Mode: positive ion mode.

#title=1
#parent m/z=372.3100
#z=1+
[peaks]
	57.0706=84 "C4H9+"
	71.0861=56 "C5H11+"
	73.0291=128 "C3H5O2+"
	89.0599=87
	90.9777=65
	133.0863=100
	222.9504=57
	283.2624=999 "C18H35O2+ loss of C3H7NO2"
	324.7795=72
	327.2015=50
	344.1750=119
	356.2126=613
Assignment: Best ion formula, uncertain: C21H42NO4+. This scan alone may not settle the call. Confidence 0.77. RT 10.4 min.

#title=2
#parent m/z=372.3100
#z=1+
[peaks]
	57.0706=187 "C4H9+"
	73.0290=205 "C3H5O2+"
	77.9231=51
	89.0601=107
	95.0861=54 "C7H11+"
	110.0713=52
	133.0856=86
	283.2632=999 "C18H35O2+ loss of C3H7NO2"
	313.1421=40
	344.1754=246
	356.2125=640
Assignment: Best ion formula, uncertain: C21H42NO4+. This scan alone may not settle the call. Confidence 0.76. RT 10.4 min.

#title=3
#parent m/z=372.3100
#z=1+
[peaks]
	57.0707=169 "C4H9+"
	67.0550=50 "C5H7+"
	69.0706=45 "C5H9+"
	73.0291=195 "C3H5O2+"
	88.0764=46 "C4H10NO+"
	89.0599=72
	133.0858=72
	283.2630=999 "C18H35O2+ loss of C3H7NO2"
	285.0905=40
	327.1995=80
	344.1762=230
	349.3144=42
	356.2123=599
Assignment: Best ion formula, uncertain: C21H42NO4+. This scan alone may not settle the call. Confidence 0.77. RT 10.4 min.

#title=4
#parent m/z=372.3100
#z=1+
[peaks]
	57.0707=225 "C4H9+"
	69.0705=58 "C5H9+"
	71.0864=50 "C5H11+"
	73.0290=201 "C3H5O2+"
	81.0705=73 "C6H9+"
	89.0601=173
	90.9769=42
	133.0864=53
	169.8602=38
	283.2632=999 "C18H35O2+ loss of C3H7NO2"
	344.1758=240
	356.2118=502
Assignment: Best ion formula, uncertain: C21H42NO4+. This scan alone may not settle the call. Confidence 0.83. RT 10.4 min.

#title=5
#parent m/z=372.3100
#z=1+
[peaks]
	57.0707=166 "C4H9+"
	73.0290=89 "C3H5O2+"
	81.0705=49 "C6H9+"
	83.0861=69 "C6H11+"
	89.0605=53
	95.0859=45 "C7H11+"
	109.1012=40 "C8H13+"
	142.0259=41
	148.1217=36
	162.1358=37
	176.0665=38
	192.8382=38
	201.1143=40 "C10H17O4+"
	207.8873=45
	266.1146=38
	283.2630=999 "C18H35O2+ loss of C3H7NO2"
	344.1763=212
	356.2123=519
Assignment: Best ion formula, uncertain: C21H42NO4+. This scan alone may not settle the call. Confidence 0.85. RT 10.4 min.

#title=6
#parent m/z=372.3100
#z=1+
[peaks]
	55.0549=54 "C4H7+"
	57.0705=189 "C4H9+"
	67.0548=54 "C5H7+"
	69.0702=74 "C5H9+"
	73.0291=166 "C3H5O2+"
	81.0704=90 "C6H9+"
	82.0812=42
	83.0862=42 "C6H11+"
	85.1016=47 "C6H13+"
	95.0859=92 "C7H11+"
	109.1014=60 "C8H13+"
	136.1207=52
	147.1162=43 "C11H15+"
	148.1206=59
	228.2151=48
	283.2626=999 "C18H35O2+ loss of C3H7NO2"
	313.9016=42
	331.1379=47
	344.1757=283
	356.2121=322
Assignment: Best ion formula, uncertain: C21H42NO4+. Confidence 0.63. RT 10.5 min.

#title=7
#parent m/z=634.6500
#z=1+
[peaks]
	57.0706=783 "C4H9+"
	66.0469=527
	93.0702=471 "C7H9+"
	95.0861=999 "C7H11+"
	111.9256=478
	122.0841=507
	159.1753=569 "C10H23O+"
	274.8169=474
	612.8912=539
Assignment: Ion C42H84NO2+, likely [M+NH4]+ of C42H80O2; structure open. Confidence 0.74. RT 10.5 min.
Ranked candidates for C42H80O2 [M+NH4]+: [(Z)-hexacos-19-enyl] (Z)-hexadec-6-enoate, CCCCCCC=CCCCCCCCCCCCCCCCCCCOC(=O)CCCCC=CCCCCCCCCC 0.12; [(Z)-tetracos-10-enyl] (Z)-octadec-6-enoate, CCCCCCCCCCCC=CCCCCC(=O)OCCCCCCCCCC=CCCCCCCCCCCCCC 0.05; [(Z)-tetracos-17-enyl] (Z)-octadec-6-enoate, CCCCCCC=CCCCCCCCCCCCCCCCCOC(=O)CCCCC=CCCCCCCCCCCC 0.05; [(Z)-tetracos-16-enyl] (Z)-octadec-6-enoate, CCCCCCCC=CCCCCCCCCCCCCCCCOC(=O)CCCCC=CCCCCCCCCCCC 0.05; [(Z)-docos-13-enyl] (Z)-icos-11-enoate, CCCCCCCCC=CCCCCCCCCCCCCOC(=O)CCCCCCCCCC=CCCCCCCCC 0.04; something else 0.69

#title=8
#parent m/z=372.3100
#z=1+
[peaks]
	57.0707=176 "C4H9+"
	67.0551=168 "C5H7+"
	68.0584=50
	69.0706=99 "C5H9+"
	71.0862=72 "C5H11+"
	73.0293=60 "C3H5O2+"
	81.0705=71 "C6H9+"
	82.0738=94
	83.0862=58 "C6H11+"
	95.0862=197 "C7H11+"
	96.0893=101
	109.1015=80 "C8H13+"
	110.1049=66
	127.0908=45
	136.1206=98
	147.1172=53 "C11H15+"
	148.1205=97
	162.1358=100
	215.8156=45
	283.2629=999 "C18H35O2+ loss of C3H7NO2"
	344.1754=262
	356.2119=470
Assignment: Best ion formula, uncertain: C21H42NO4+. Confidence 0.63. RT 10.5 min.

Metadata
Sample origin: Papio
Acquired on: Q Exactive
Preparation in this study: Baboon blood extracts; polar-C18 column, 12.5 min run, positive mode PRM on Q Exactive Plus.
Material: blood
Method: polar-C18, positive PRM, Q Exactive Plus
Title: Massive UTEP BB Pos PRM 04192019
MassIVE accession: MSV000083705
